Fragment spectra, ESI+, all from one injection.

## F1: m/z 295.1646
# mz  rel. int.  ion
84.0450  0.30  C4H6NO+
85.0290  0.05  C4H5O2+
103.0545  0.03
119.0495  0.03
120.0809  1.00  C8H10N+
130.0498  0.07  C5H8NO3+
131.0493  0.05  C9H7O+
147.0438  0.02
149.0593  0.04
166.0861  0.46  C9H12NO2+
175.0388  0.08
186.0911  0.09  C12H12NO+
207.0650  0.14  C11H11O4+ loss of C4H12N2
232.0965  0.06  C13H14NO3+ loss of C2H9NO
278.1025  0.05
295.1648  0.03  C15H23N2O4+ precursor
Result: Ion C15H23N2O4+, likely [M+H]+ of C15H22N2O4; structure open. Class: Carboxylic acids and derivatives. Observed at 0.9 min.

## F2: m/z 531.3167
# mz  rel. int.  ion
58.0657  0.02
84.0810  0.03
100.0760  0.04
112.1122  0.07  C7H14N+
123.0441  0.16  C7H7O2+ from *Cc1ccc(O)c(O)c1
129.1385  0.02
165.0545  0.19  C9H9O3+ from *C(=O)CCc1ccc(O)c(O)c1
222.1122  1.00  C12H16NO3+ from *CCCNC(=O)CCc1ccc(O)c(O)c1
293.1856  0.50  C16H25N2O3+ from *CCCCNCCCNC(=O)CCc1ccc(O)c(O)c1
531.3174  0.58  C28H43N4O6+ precursor
Result: Likely Kukoamine A, O=C(CCc1ccc(O)c(O)c1)NCCCNCCCCNCCCNC(=O)CCc1ccc(O)c(O)c1 (C28H42N4O6, [M+H]+). Observed at 0.9 min.
Structure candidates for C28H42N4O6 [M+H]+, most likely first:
  Kukoamine A, O=C(CCc1ccc(O)c(O)c1)NCCCNCCCCNCCCNC(=O)CCc1ccc(O)c(O)c1: 0.82
  Kukoamine B, NCCCN(CCCCNCCCNC(=O)CCc1ccc(O)c(O)c1)C(=O)CCc1ccc(O)c(O)c1: 0.14
  something else: 0.04

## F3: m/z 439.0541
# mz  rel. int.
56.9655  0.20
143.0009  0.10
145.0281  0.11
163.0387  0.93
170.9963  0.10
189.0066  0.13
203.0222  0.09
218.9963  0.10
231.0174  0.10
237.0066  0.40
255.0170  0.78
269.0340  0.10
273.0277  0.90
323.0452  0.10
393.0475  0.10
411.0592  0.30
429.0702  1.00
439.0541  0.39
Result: Likely calcium adduct ion: CaC17H19O11+. Observed at 0.9 min.

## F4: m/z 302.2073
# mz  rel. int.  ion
72.0815  0.06  C4H10N+
86.0970  1.00  C5H12N+
118.0863  0.04
130.0652  0.12  C9H8N+
157.1334  0.76  C8H17N2O+
185.1283  0.31  C9H17N2O2+
Result: [M+H]+ of C14H27N3O4; a weak lead is Ala-Ile-Val, CCC(C)C(NC(=O)C(C)N)C(=O)NC(C(=O)O)C(C)C or something close to it. Observed at 1.0 min.
Structure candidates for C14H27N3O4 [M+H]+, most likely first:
  Ala-Ile-Val, CCC(C)C(NC(=O)C(C)N)C(=O)NC(C(=O)O)C(C)C: 0.59
  Ala-Leu-Val, CC(C)CC(NC(=O)C(C)N)C(=O)NC(C(=O)O)C(C)C: 0.06
  something else: 0.35

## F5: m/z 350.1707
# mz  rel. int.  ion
70.0656  0.05  C4H8N+
71.0135  0.08  C3H3O2+
72.0815  1.00  C4H10N+ from *CCCCN
86.0970  0.04
89.0235  0.04  C3H5O3+
89.1078  0.09  C4H13N2+ from *NCCCCN
91.0547  0.05  C7H7+ benzyl/tropylium
119.0491  0.06  C8H7O+
120.0808  0.61  C8H10N+ phenylalanine immonium
130.0648  0.03
146.0600  0.03
160.0755  0.04  C10H10NO+
198.0543  0.04
203.0803  0.03
234.0760  0.41  C12H12NO4+ from *C(Cc1ccccc1)NC(=O)C1OC1C(=O)O
245.0917  0.04  C13H13N2O3+
333.1442  0.18  C17H21N2O5+ loss of NH3
350.1705  0.86  C17H24N3O5+ precursor
Result: Likely Cathestatin A, NCCCCNC(=O)C(Cc1ccccc1)NC(=O)C1OC1C(=O)O (C17H23N3O5, [M+H]+). Class: Carboxylic acids and derivatives. Observed at 0.9 min.
Structure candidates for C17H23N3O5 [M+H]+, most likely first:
  Cathestatin A, NCCCCNC(=O)C(Cc1ccccc1)NC(=O)C1OC1C(=O)O: 0.75
  something else: 0.25

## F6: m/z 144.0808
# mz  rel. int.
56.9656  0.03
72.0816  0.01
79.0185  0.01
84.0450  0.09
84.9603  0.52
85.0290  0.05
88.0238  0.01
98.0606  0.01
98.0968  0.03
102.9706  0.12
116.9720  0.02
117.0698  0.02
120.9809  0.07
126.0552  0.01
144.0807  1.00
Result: Tentative composition C10H10N+. Observed at 1.0 min.

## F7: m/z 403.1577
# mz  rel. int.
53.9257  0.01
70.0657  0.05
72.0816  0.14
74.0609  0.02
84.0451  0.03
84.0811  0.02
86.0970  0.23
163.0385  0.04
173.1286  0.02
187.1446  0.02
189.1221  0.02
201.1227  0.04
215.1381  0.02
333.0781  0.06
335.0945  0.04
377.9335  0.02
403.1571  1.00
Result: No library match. No confident formula. Losses from the precursor: C5H8 to 335.0945. Fragments with one fitting formula: 86.0970 C5H12N+, 84.0811 C5H10N+, 84.0451 C4H6NO+, 74.0609 C3H8NO+, 72.0816 C4H10N+, 70.0657 C4H8N+. Commonly read as 86.0970 (leucine or isoleucine immonium), 70.0657 (proline immonium), though other structures fit. Observed at 1.0 min.

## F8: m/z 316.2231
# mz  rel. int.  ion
55.9352  0.07
70.0658  0.05  C4H8N+
72.0815  0.52  C4H10N+
86.0970  1.00  C5H12N+
130.0652  0.14  C9H8N+
171.1490  0.22  C9H19N2O+
179.9871  0.03
199.1445  0.12  C10H19N2O2+
199.1803  0.32  C11H23N2O+
205.9658  0.29
223.9762  0.42
227.1747  0.16  C12H23N2O2+ loss of C3H7NO2
251.9714  0.31
265.9510  0.07
269.9818  0.32
274.9866  0.35
292.9972  0.47
316.2229  0.04  C15H30N3O4+ precursor
Result: Ion C15H30N3O4+, likely [M+H]+ of C15H29N3O4; structure open. Observed at 1.0 min.
Structure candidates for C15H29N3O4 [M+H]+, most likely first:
  Ile-Ile-Ala, CCC(C)C(N)C(=O)NC(C(=O)NC(C)C(=O)O)C(C)CC: 0.14
  Leu-Ile-Ala, CCC(C)C(NC(=O)C(N)CC(C)C)C(=O)NC(C)C(=O)O: 0.12
  Ile-Leu-Ala, CCC(C)C(N)C(=O)NC(CC(C)C)C(=O)NC(C)C(=O)O: 0.09
  Leu-Leu-Ala, CC(C)CC(N)C(=O)NC(CC(C)C)C(=O)NC(C)C(=O)O: 0.06
  something else: 0.59

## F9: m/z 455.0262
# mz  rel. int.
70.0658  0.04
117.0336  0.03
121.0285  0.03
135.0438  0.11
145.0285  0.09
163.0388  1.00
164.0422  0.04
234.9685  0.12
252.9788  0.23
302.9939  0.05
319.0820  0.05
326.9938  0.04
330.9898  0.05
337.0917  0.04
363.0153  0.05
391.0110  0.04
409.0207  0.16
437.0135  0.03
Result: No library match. Tentative formulas, best first: C15H17Cl2N2O10+ 0.11. Losses from the precursor: CH2O2 to 409.0207. Observed at 0.9 min.

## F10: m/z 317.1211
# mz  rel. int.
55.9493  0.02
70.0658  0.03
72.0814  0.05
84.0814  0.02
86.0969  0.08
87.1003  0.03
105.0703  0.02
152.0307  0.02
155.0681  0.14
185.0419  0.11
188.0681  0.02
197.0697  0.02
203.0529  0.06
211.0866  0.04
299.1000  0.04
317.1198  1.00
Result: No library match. No confident formula. Losses from the precursor: C6H10O5 to 155.0681. Fragments with one fitting formula: 105.0703 C8H9+, 86.0969 C5H12N+, 84.0814 C5H10N+, 72.0814 C4H10N+, 70.0658 C4H8N+. Commonly read as 86.0969 (leucine or isoleucine immonium), 84.0814 (lysine or pipecolate immonium), 70.0658 (proline immonium), though other structures fit. Observed at 0.9 min.

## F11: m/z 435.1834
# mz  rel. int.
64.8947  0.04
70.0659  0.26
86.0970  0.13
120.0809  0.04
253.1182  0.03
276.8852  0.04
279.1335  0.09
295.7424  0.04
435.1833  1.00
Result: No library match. No confident formula. Fragments with one fitting formula: 120.0809 C8H10N+, 86.0970 C5H12N+, 70.0659 C4H8N+. Commonly read as 86.0970 (leucine or isoleucine immonium), 70.0659 (proline immonium), though other structures fit. Observed at 1.0 min.

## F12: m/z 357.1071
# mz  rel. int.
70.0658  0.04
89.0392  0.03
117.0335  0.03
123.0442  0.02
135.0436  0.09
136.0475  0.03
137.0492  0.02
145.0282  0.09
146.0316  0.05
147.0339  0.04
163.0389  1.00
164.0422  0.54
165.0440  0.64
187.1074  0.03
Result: Tentative composition C16H19O9+. What was isolated is the M+2 isotope of that ion. Observed at 0.9 min.

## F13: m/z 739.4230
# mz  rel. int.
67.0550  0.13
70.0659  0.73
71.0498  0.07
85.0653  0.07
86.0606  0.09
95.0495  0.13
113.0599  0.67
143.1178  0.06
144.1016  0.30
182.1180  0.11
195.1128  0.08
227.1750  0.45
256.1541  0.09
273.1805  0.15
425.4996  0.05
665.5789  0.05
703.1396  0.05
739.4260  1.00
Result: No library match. Tentative formulas, best first: C34H63N2O15+ 0.12. Fragments with one fitting formula: 95.0495 C6H7O+, 86.0606 C4H8NO+, 85.0653 C5H9O+, 71.0498 C4H7O+, 70.0659 C4H8N+, 67.0550 C5H7+. Commonly read as 70.0659 (proline immonium), though other structures fit. Observed at 0.9 min.

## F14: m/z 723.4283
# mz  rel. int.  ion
67.0550  0.18  C5H7+
70.0659  0.76  C4H8N+
71.0498  0.05  C4H7O+
85.0653  0.07  C5H9O+
95.0494  0.12  C6H7O+
98.0970  0.04  C6H12N+
113.0599  0.63  C6H9O2+
143.1181  0.04  C7H15N2O+
144.1017  0.33  C7H14NO2+
182.1177  0.11  C10H16NO2+
195.1127  0.15  C10H15N2O2+
212.1402  0.05  C10H18N3O2+
227.1750  0.35  C12H23N2O2+
256.1541  0.04  C13H22NO4+
273.1797  0.11
340.1876  0.06  C16H26N3O5+
594.3464  0.07
723.4284  1.00  C35H59N6O10+ precursor
Result: Ion C35H59N6O10+, likely [M+H]+ of C35H58N6O10; structure open. Observed at 0.9 min.
Structure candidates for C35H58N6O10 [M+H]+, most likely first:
  CC(=CC(=O)NCCCC(C(=O)OCCC(C)=CC(=O)NCCCC1N=C(O)C(CCCN(O)C(=O)C=C(C)CCO)N=C1O)N(C)C)CCO (in silico): 0.12
  CC(=CC(=O)NCCCC1N=C(O)C(CCCNC(=O)C=C(C)CCOC(=O)C(CCCN(O)C(=O)C=C(C)CCO)N(C)C)N=C1O)CCO (in silico): 0.03
  something else: 0.85

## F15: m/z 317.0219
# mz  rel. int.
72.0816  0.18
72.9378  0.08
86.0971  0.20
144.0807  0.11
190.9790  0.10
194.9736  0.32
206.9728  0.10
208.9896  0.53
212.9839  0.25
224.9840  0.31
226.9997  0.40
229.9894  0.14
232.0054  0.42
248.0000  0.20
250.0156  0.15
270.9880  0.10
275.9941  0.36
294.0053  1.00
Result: Likely iron adduct ion: FeC13H13N2O4+. Observed at 1.0 min.

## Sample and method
Mass spectrometer: Orbitrap
Study design: Potato tubers of several cultivars, mock-inoculated or inoculated with the fungus Colletotrichum coccodes, were profiled by untargeted LC-HRMS/MS. The study looks for constitutive and induced resistance-related metabolites linked to quantitative resistance to black dot.
Run type: pooled QC
